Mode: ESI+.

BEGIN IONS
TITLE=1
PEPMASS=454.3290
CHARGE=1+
60.0805 2
86.0962 13 C5H12N+
104.1068 100 C5H14NO+
124.9998 9 C2H6O4P+
184.0734 41 C5H15NO4P+
299.2582 7 C18H35O3+ (loss of C4H14NO3P)
454.3322 3 C22H49NO6P+ precursor
END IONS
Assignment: Probably LPC O-14:0, C22H48NO6P, as [M+H]+. Retention time: 17.2 min.

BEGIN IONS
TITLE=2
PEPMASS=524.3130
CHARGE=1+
67.0550 2
71.0738 8
79.0551 5 C6H7+
81.0708 3
86.0974 100
87.1007 6
91.0551 7 C7H7+
93.0708 6
95.0854 4 C7H11+
98.9840 2
105.0697 4 C8H9+
107.0854 3
117.0697 5 C9H9+
119.0854 5 C9H11+
124.9997 55 C2H6O4P+
133.1014 3
145.1012 4
159.1167 3
163.0155 44 C5H8O4P+
164.0188 3
181.0260 45 C5H10O5P+
182.0294 3
184.0733 23 C5H15NO4P+
235.0366 7 C8H12O6P+
524.3134 26 C28H47NO6P+ precursor
END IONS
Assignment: Ion formula probably C28H47NO6P+. Retention time: 17.2 min.

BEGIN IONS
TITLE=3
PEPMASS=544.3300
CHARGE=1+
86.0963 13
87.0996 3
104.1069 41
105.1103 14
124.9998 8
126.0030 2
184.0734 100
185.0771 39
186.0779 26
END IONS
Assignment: Ion formula probably C28H49NO7P+. The selected precursor is its M+2 isotope peak. Retention time: 17.2 min.

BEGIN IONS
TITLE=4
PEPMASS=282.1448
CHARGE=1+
190.0613 14
208.0719 16 C9H10N3O3+ (loss of C4H10O)
218.0926 6 C11H12N3O2+ (loss of C2H8O2)
236.1031 100 C11H14N3O3+ (loss of C2H6O)
282.1458 4 C13H20N3O4+ precursor
END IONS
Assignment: [M+H]+ of C13H19N3O4; best candidate, uncertain: CCOC(=O)C(=CNc1cc(C)nn1C)C(=O)OCC. Retention time: 17.3 min.
Ranked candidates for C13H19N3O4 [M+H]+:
- CCOC(=O)C(=CNc1cc(C)nn1C)C(=O)OCC: 0.52
- CCOC(=O)C(=CNc1ccnn1CC)C(=O)OCC: 0.06
- CCOC(=O)Nc1cc(NC(=O)OCC)c(C)nc1C: 0.05
- not listed: 0.37

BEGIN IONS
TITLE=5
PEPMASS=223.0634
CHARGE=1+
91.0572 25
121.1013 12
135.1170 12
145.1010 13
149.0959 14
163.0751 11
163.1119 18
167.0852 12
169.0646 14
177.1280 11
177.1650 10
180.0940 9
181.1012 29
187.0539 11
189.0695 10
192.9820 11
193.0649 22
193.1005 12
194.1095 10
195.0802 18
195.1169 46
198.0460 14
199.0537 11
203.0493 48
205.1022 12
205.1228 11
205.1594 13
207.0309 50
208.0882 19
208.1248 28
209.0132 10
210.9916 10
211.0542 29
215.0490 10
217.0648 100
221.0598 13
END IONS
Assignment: No formula scored well. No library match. Retention time: 17.4 min.

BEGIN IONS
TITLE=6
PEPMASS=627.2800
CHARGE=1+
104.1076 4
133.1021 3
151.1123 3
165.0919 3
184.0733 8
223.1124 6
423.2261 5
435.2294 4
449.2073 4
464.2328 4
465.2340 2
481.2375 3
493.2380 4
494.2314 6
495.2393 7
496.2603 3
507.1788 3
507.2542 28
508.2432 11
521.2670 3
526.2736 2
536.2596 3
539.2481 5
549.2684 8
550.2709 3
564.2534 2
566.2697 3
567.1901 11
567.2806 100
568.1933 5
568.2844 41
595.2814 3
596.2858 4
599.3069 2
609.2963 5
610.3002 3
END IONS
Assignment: Ion formula probably C35H39N4O7+. A better scan would help confirm this. Retention time: 17.5 min.

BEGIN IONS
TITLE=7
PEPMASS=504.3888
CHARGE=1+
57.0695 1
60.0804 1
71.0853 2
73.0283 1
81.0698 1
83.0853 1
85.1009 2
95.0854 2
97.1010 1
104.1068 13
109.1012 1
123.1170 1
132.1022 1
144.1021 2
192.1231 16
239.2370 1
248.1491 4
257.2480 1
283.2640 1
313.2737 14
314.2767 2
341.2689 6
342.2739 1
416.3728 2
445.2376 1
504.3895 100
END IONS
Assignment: Candidate ion formulas, none certain: C27H54NO7+ (score 0.83, explains 90%). Under C27H54NO7+: assigned ions: 416.3728 C24H50NO4+, 341.2689 C20H37O4+, 313.2737 C19H37O3+, 248.1491 C11H22NO5+, 192.1231 C8H18NO4+, 109.1012 C8H13+, 95.0854 C7H11+, 85.1009 C6H13+, 83.0853 C6H11+, 81.0698 C6H9+, 71.0853 C5H11+, 57.0695 C4H9+. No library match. Retention time: 17.6 min.

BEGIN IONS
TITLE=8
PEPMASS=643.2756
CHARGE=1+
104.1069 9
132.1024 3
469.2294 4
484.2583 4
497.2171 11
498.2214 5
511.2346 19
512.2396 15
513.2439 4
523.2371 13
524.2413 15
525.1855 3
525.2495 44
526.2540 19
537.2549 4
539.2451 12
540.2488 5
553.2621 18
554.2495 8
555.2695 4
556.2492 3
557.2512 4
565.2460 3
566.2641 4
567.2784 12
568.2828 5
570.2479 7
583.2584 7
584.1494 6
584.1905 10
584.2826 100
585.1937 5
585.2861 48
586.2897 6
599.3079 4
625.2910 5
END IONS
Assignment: Ion formula probably C35H39N4O8+. A better scan would help confirm this. Retention time: 17.6 min.

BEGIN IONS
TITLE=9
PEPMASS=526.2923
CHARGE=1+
57.0699 5 C4H9+
67.0541 5 C5H7+
71.0729 9
79.0542 5 C6H7+
81.0699 8 C6H9+
82.0028 4
86.0962 100 C5H12N+
90.0828 4
91.0544 14 C7H7+
93.0699 10 C7H9+
95.0857 10 C7H11+
104.1123 5
105.0702 12 C8H9+
107.0855 10 C8H11+
119.0856 7 C9H11+
124.9997 51 C2H6O4P+
131.0859 11 C10H11+
133.1014 11 C10H13+
135.1166 5 C10H15+
135.9942 4
145.1019 8 C11H13+
161.1331 4 C12H17+
163.0158 43 C5H8O4P+
181.0256 31 C5H10O5P+
184.0737 11 C5H15NO4P+
235.0358 7 C8H12O6P+
270.3053 5
274.0340 5
294.9178 5
372.3013 4
385.2792 10
470.8356 5
481.5901 6
519.0148 4
519.2397 4
END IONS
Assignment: Ion formula probably C27H45NO7P+. Retention time: 17.7 min.

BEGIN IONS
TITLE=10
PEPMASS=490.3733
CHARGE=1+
86.0963 3
104.1069 100 C5H14NO+
105.1101 6
132.1020 25 C6H14NO2+
END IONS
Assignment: Likely LDGCC 16:0, CCCCCCCCCCCCCCCC(=O)OCC(O)COC(OCC[N+](C)(C)C)C(=O)[O-] or a close isomer (C26H51NO7, [M+H]+). Retention time: 17.8 min.
Ranked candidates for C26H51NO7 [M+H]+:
- LDGCC 16:0, CCCCCCCCCCCCCCCC(=O)OCC(O)COC(OCC[N+](C)(C)C)C(=O)[O-]: 0.84
- not listed: 0.16

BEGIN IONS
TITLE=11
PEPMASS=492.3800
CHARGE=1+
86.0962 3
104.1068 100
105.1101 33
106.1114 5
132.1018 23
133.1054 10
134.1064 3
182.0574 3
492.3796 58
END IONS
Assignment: Likely LDGCC 16:0, CCCCCCCCCCCCCCCC(=O)OCC(O)COC(OCC[N+](C)(C)C)C(=O)[O-] or a close isomer (C26H51NO7, [M+H]+). The selected precursor is its M+2 isotope peak. Retention time: 17.8 min.

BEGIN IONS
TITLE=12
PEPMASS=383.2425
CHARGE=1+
107.0860 80 C8H11+
133.1014 65 C10H13+
149.0238 100 C8H5O3+
159.1172 85 C12H15+
169.1012 65 C13H13+
323.2035 70
365.2165 62
END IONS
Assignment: Ion formula probably C21H35O6+. A better scan would help confirm this. Retention time: 17.8 min.

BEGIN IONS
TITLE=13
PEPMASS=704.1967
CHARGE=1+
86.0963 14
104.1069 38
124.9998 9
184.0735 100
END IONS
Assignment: Fragments with one fitting formula: 104.1069 C5H14NO+, 86.0963 C5H12N+. Candidate ion formulas, none certain: C34H35NNaO14+ (score 0.09, explains 100%). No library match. Retention time: 17.8 min.

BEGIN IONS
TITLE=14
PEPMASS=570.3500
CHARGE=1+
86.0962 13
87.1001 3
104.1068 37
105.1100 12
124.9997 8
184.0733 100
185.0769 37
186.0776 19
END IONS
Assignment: Fragments with one fitting formula: 104.1068 C5H14NO+, 86.0962 C5H12N+. No formula scored well. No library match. Retention time: 17.9 min.

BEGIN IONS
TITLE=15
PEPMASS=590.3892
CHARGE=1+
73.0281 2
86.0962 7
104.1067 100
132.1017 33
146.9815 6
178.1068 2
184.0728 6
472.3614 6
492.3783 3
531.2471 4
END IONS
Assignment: Fragments with one fitting formula: 132.1017 C6H14NO2+, 104.1067 C5H14NO+, 86.0962 C5H12N+. No formula scored well. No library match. Retention time: 17.9 min.

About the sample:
Source given for the study: environmental samples
Mass spectrometer: Q Exactive
Preparation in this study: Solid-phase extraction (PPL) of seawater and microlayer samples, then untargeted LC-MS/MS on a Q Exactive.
Sample metadata: setting: seaspray mesocosm; extract: solid-phase extraction (PPL); material: total organic matter
Data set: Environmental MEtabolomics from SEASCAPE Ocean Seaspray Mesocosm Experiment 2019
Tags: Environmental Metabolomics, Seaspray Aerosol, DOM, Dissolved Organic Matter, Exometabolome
